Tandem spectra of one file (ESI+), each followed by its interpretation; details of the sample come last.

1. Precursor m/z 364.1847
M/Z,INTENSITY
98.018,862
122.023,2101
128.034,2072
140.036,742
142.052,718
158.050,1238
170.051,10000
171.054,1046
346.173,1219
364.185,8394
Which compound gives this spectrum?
Neutral losses: H2O to 346.173. Low-mass fragments fit 128.034 C5H6NO3+. No formula scored well. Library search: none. tR 2.3 min.

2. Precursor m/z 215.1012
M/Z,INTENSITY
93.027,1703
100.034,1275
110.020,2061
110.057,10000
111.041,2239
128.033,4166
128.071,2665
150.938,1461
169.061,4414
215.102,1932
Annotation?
Low-mass fragments fit 169.061 C7H9N2O3+, 128.071 C6H10NO2+. No formula scored well. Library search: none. tR 2.3 min.

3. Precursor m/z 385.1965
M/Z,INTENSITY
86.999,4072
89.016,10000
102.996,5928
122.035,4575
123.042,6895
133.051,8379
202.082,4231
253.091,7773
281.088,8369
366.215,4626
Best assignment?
Low-mass fragments fit 133.051 C6H5N4+, 122.035 C5H4N3O+. No formula scored well. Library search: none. tR 2.4 min.

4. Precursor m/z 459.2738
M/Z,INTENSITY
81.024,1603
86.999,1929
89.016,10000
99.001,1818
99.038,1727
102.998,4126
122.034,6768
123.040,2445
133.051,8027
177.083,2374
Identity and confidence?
Low-mass fragments fit 133.051 C6H5N4+. No formula scored well. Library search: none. tR 2.4 min.

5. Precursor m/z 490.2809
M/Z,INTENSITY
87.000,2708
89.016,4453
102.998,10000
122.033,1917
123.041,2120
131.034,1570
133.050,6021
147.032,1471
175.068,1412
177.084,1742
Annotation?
Low-mass fragments fit 133.050 C5H9O4+, 131.034 C5H7O4+. No formula scored well. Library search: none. tR 2.4 min.

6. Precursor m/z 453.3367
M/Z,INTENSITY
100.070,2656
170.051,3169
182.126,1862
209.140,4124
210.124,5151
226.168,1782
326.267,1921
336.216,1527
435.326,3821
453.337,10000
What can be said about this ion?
Best ion formula, uncertain: C30H45O3+. This scan alone may not settle the call. tR 2.4 min.

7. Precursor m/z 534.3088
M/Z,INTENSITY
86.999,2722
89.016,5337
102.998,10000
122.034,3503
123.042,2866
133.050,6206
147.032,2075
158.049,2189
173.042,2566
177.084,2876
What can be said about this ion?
Low-mass fragments fit 133.050 C5H9O4+. No formula scored well. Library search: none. tR 2.5 min.

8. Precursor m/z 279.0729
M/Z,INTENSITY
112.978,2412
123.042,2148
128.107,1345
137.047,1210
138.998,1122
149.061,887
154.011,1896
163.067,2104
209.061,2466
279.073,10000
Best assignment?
Low-mass fragments fit 128.107 C7H14NO+. No formula scored well. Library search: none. tR 2.5 min.

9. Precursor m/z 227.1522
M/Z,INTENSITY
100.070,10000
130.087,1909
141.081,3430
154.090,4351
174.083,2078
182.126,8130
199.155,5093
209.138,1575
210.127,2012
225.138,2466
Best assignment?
No formula scored well. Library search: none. tR 2.5 min.

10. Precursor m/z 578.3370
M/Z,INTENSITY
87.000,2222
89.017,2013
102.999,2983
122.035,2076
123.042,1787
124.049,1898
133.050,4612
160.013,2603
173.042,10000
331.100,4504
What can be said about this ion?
Low-mass fragments fit 133.050 C5H9O4+, 122.035 C5H4N3O+. No formula scored well. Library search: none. tR 2.5 min.

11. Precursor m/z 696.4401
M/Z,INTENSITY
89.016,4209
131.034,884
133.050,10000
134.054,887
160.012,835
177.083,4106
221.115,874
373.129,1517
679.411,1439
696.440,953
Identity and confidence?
Neutral losses: NH3 to 679.411. Low-mass fragments fit 131.034 C5H7O4+. No formula scored well. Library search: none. tR 2.5 min.

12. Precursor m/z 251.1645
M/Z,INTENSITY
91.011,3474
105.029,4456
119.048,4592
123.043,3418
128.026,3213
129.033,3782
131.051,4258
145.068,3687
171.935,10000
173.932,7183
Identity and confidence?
Best ion formula, uncertain: C15H23O3+. Some main peaks are unassigned, so the spectrum may be mixed. tR 2.5 min.

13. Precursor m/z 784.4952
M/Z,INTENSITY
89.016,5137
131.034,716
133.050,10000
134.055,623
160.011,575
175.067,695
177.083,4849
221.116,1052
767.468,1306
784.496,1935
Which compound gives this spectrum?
Neutral losses: NH3 to 767.468. Low-mass fragments fit 131.034 C5H7O4+. No formula scored well. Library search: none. tR 2.5 min.

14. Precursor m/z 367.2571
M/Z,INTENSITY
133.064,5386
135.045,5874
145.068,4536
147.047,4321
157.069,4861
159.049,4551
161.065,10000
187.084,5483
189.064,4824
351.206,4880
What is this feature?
No formula scored well. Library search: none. tR 2.8 min.

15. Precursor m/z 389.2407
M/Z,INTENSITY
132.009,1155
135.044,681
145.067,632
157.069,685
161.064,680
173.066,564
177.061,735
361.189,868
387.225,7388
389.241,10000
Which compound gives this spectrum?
No formula scored well. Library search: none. tR 2.8 min.

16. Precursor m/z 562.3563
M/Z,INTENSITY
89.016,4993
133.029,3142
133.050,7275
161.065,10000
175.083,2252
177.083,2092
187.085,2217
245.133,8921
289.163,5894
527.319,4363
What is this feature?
Neutral losses: H2O + NH3 to 527.319. Low-mass fragments fit 133.050 C6H5N4+. No formula scored well. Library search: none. tR 2.8 min.

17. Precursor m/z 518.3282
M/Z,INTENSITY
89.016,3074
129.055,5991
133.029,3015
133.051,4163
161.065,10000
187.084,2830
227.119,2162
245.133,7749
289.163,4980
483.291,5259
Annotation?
Neutral losses: H2O + NH3 to 483.291. Low-mass fragments fit 133.051 C6H5N4+, 129.055 C6H9O3+. No formula scored well. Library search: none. tR 2.8 min.

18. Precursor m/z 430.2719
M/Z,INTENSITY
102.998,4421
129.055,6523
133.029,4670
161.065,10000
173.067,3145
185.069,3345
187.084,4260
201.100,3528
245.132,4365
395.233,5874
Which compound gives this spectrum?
Neutral losses: H2O + NH3 to 395.233. Low-mass fragments fit 129.055 C6H9O3+. No formula scored well. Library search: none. tR 2.9 min.

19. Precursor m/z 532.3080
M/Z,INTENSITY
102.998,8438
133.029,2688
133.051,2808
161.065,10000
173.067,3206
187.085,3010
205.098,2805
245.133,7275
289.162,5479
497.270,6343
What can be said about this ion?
Neutral losses: H2O + NH3 to 497.270. Low-mass fragments fit 133.051 C6H5N4+. No formula scored well. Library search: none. tR 2.9 min.

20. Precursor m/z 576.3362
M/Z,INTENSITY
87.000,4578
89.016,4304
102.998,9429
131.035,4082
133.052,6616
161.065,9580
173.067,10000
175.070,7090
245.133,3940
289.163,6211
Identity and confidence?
No formula scored well. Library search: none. tR 2.9 min.

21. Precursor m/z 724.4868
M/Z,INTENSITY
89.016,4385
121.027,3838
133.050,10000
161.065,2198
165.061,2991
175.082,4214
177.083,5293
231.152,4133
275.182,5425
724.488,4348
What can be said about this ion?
No formula scored well. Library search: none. tR 3.0 min.

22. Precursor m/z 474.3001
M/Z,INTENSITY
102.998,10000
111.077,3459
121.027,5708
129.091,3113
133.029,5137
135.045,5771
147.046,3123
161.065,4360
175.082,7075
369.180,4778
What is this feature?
Low-mass fragments fit 129.091 C7H13O2+. No formula scored well. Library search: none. tR 3.0 min.

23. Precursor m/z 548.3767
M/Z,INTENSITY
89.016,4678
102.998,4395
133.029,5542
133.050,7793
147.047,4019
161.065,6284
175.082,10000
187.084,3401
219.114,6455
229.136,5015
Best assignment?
Low-mass fragments fit 133.050 C6H5N4+. No formula scored well. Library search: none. tR 3.1 min.

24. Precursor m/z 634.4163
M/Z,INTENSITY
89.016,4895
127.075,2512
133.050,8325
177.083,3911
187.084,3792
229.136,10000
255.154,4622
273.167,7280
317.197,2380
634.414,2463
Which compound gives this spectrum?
Low-mass fragments fit 133.050 C6H5N4+, 127.075 C7H11O2+. No formula scored well. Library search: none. tR 3.1 min.

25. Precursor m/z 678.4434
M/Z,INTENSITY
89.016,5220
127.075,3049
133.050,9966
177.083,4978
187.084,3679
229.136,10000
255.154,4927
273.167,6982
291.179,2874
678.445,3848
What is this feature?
Low-mass fragments fit 133.050 C6H5N4+, 127.075 C7H11O2+. No formula scored well. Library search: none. tR 3.1 min.

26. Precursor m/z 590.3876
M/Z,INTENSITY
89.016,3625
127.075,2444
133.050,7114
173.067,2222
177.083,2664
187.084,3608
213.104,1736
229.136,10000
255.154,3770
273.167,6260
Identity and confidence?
Low-mass fragments fit 133.050 C6H5N4+, 127.075 C7H11O2+. No formula scored well. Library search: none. tR 3.1 min.

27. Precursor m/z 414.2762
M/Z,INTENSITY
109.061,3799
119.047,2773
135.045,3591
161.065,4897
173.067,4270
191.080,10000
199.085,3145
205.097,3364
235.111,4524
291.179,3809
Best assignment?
No formula scored well. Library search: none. tR 3.2 min.

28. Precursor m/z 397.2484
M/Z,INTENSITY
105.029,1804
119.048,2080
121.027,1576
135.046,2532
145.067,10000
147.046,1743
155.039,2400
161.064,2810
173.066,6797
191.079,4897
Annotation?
No formula scored well. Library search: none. tR 3.2 min.

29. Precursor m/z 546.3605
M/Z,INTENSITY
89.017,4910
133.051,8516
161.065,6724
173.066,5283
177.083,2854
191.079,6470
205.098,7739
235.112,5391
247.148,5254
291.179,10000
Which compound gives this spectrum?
Low-mass fragments fit 133.051 C6H5N4+. No formula scored well. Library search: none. tR 3.2 min.

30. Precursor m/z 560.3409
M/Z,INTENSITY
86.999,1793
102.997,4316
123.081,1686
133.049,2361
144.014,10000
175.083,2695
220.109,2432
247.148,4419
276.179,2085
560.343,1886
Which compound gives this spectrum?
Low-mass fragments fit 133.049 C5H9O4+. No formula scored well. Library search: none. tR 3.2 min.

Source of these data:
Organism: Pseudo-nitzschia multistriata
Mass spectrometer: impact HD
Material: culture supernatant (exometabolome)
Extract: methanol; C18 solid phase extraction
Project: Pseudo-nitzschia multistriata
